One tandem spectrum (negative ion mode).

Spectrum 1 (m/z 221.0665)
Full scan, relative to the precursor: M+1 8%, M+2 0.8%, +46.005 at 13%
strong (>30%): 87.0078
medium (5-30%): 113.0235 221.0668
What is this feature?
Ion C8H13O7-, likely [M-H]- of C8H14O7; structure open. Eluted at 604 s.

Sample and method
Species: Homo sapiens
Instrument: Thermo Q Exactive HF hybrid Orbitrap
Preparation in this study: Stool polar metabolite extraction at 10 mg/mL; HILIC (SeQuant ZIC-pHILIC) LC-MS/MS on Thermo Q Exactive HF with data-dependent acquisition.
Material: feces
Clinical group: not peanut allergic (tolerant)
Run details: allergic infant: Tolerant 8 yrs; chromatography: HILIC; SeQuant ZIC-pHILIC (150 x 2.1 mm,5um)
Title: Stool global metabolite levels in peanut allergy (Part 2)
